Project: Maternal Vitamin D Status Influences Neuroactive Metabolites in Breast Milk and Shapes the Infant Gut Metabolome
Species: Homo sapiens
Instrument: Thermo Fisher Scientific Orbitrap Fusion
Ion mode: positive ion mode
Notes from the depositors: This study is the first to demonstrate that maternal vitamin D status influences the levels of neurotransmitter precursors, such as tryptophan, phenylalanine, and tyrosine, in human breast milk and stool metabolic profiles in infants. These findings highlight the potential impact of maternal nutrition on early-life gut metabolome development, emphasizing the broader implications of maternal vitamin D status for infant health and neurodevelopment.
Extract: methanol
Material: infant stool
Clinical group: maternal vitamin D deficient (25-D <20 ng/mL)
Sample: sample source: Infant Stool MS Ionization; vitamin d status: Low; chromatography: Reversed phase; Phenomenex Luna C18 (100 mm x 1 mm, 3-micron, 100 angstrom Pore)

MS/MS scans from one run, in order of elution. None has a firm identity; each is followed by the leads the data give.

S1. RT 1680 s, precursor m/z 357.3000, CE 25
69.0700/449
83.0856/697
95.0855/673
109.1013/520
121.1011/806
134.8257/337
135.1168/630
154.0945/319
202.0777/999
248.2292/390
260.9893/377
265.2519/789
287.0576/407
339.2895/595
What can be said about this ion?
Peaks explained: 265.2519 C18H33O+, 121.1011 C9H13+, 83.0856 C6H11+. Composition C21H41O4+; not identified further. (p = 0.93)

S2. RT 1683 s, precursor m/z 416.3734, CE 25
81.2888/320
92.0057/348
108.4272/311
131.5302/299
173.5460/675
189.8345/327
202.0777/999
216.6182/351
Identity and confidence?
Best ion formula, uncertain: C24H50NO4+. Much of the strong signal is not assigned to this ion.

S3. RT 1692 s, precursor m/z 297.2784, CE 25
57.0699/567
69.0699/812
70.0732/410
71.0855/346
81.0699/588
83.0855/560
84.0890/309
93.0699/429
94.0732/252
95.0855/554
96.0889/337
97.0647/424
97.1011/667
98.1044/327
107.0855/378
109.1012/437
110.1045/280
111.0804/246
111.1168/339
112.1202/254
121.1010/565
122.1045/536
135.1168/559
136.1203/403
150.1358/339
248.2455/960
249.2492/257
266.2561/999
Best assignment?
Fragment formulas: 97.1011 C7H13+, 69.0699 C5H9+. Composition C19H37O2+; not identified further. (p = 0.98)

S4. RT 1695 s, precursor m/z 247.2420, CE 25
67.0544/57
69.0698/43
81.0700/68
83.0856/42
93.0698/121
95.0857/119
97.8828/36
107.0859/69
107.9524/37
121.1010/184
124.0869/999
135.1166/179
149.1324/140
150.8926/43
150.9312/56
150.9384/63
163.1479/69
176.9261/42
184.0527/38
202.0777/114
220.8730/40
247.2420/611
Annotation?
Assigned ions: 149.1324 C11H17+, 135.1166 C10H15+, 121.1010 C9H13+, 93.0698 C7H9+. Composition C18H31+; not identified further.

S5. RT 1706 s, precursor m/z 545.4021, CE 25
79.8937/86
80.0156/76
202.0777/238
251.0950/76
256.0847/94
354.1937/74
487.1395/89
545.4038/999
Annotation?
Best ion formula, uncertain: C28H58NaO8+. Another ion of the same compound would help confirm this.

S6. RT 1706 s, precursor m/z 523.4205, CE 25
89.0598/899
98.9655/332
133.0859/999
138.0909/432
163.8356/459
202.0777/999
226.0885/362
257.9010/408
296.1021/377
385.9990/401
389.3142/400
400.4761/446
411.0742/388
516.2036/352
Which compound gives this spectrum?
Best ion formula, uncertain: C28H59O8+. Another ion of the same compound would help confirm this. Much of the strong signal is not assigned to this ion.

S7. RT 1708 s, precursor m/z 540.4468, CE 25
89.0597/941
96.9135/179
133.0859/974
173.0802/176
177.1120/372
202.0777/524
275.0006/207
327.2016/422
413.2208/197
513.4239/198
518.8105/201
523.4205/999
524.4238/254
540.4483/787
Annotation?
Main product ions: 523.4205 C28H59O8+, 327.2016 C14H31O8+, 173.0802 C8H13O4+. C28H62NO8+; most likely C28H58O8 as [M+NH4]+. No structure assigned. (p = 0.89).
Candidates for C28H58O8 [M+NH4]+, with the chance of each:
CCCCCCCCCCCCCCOCCOCCOCCOCCOCCOCCOCCO, p=46%
CCCCCCCCCCCCC(C)OCCOCCOCCOCCOCCOCCOCCO (in silico), p=3%
other, p=51%

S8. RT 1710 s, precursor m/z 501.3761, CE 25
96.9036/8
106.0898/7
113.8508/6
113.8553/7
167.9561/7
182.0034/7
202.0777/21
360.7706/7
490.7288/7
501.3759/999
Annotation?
Best ion formula, uncertain: C26H54NaO7+. Another ion of the same compound would help confirm this.

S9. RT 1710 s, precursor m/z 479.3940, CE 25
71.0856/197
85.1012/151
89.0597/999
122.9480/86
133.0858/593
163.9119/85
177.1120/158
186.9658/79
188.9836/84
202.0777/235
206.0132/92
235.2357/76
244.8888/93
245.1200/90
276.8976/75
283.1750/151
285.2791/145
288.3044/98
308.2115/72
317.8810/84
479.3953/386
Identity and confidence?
Main product ions: 285.2791 C18H37O2+, 283.1750 C12H27O7+, 85.1012 C6H13+, 71.0856 C5H11+. C26H55O7+; most likely C26H54O7 as [M+H]+. No structure assigned. (p = 0.71).
Candidates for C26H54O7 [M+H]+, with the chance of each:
3,6,9,12,15,18-Hexaoxadotriacontan-1-ol, CCCCCCCCCCCCCCOCCOCCOCCOCCOCCOCCO, p=29%
CCCCCCCCOCCOCCOCCOCCOCCOCCOCCCCCC, p=5%
CCCCCCCCCCOCCOCCOCCOCCOCCOCCCCCCO, p=4%
CCCCCCCCCCCCCCC(O)COCCOCCOCCOCCOCCO, p=4%
CCCCCCCOCCOCCOCCOCCOCCOCCOCCCCCCC, p=3%
other, p=55%

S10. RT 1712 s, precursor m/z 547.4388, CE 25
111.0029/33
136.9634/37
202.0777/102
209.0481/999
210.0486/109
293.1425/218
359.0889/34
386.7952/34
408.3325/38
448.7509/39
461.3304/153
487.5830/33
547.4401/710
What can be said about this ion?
Tentative formulas, best first: C31H63O5S+ 0.32.

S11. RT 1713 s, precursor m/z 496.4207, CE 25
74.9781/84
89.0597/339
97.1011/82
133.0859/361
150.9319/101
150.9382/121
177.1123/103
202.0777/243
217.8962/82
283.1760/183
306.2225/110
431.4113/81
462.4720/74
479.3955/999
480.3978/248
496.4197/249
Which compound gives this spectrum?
Assigned ions: 479.3955 C26H55O7+, 283.1760 C12H27O7+, 97.1011 C7H13+. Tentatively 3,6,9,12,15,18-Hexaoxadotriacontan-1-ol, CCCCCCCCCCCCCCOCCOCCOCCOCCOCCOCCO or a related isomer (C26H54O7, [M+NH4]+). Class: Organooxygen compounds. (p = 0.63).
Candidates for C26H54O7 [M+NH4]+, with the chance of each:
3,6,9,12,15,18-Hexaoxadotriacontan-1-ol, CCCCCCCCCCCCCCOCCOCCOCCOCCOCCOCCO, p=63%
other, p=37%

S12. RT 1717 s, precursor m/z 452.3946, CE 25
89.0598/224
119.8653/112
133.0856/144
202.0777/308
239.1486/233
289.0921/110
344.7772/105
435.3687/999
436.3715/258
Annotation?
Assigned ions: 435.3687 C24H51O6+, 239.1486 C10H23O6+. Best ion formula, uncertain: C24H54NO6+. (p = 0.55).
Candidates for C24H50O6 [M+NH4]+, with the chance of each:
CCCCCCCCCCCCCCOCCOCCOCCOCCOCCO, p=30%
other, p=70%

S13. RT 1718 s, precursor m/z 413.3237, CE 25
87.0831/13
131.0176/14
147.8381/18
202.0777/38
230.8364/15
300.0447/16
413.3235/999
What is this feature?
Composition C22H46NaO5+; not identified further. Another ion of the same compound would help confirm this.

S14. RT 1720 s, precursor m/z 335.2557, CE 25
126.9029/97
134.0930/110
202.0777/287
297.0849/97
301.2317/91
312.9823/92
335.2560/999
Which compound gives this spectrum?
Composition C19H36NaO3+; not identified further. Another ion of the same compound would help confirm this.

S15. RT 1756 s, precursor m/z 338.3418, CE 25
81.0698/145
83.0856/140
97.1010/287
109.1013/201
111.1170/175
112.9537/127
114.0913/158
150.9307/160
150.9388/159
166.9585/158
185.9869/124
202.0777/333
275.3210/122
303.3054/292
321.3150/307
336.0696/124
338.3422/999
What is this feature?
Fragments: 321.3150 C22H41O+, 303.3054 C22H39+. Composition C22H44NO+; not identified further. (p = 0.92)

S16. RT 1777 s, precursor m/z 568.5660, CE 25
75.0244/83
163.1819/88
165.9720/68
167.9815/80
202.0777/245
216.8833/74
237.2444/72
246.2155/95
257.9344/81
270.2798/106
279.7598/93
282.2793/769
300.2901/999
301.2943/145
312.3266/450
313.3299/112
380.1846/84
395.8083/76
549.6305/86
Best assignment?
Tentative formulas, best first: C36H74NO3+ 0.83. If right, neutral C36H73NO3, [M+H]+. If C36H74NO3+: fragment formulas: 300.2901 C18H38NO2+, 282.2793 C18H36NO+.

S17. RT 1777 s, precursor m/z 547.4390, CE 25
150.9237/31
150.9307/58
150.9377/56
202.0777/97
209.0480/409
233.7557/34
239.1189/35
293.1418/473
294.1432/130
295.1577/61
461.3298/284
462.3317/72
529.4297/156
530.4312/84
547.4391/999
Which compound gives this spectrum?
Tentative formulas, best first: C31H63O5S+ 0.59; C33H60N2O2P+ 0.14. If right, neutral C31H62O5S, [M+H]+. If C31H63O5S+: main product ions: 529.4297 C31H61O4S+, 461.3298 C25H49O5S+, 293.1418 C13H25O5S+, 209.0480 C7H13O5S+. Losses from the precursor: H2O to 529.4297.

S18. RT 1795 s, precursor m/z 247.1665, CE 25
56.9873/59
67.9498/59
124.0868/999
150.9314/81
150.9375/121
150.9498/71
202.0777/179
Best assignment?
The ion at 124.0868 would be the monomer if this is a proton-bound dimer. Tentative formulas, best first: C12H19N6+ 0.09. Small ions: 124.0868 C6H10N3+.

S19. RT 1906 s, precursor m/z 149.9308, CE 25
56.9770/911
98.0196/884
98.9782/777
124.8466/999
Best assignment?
Likely inorganic or metal-containing ion. (p = 0.65)
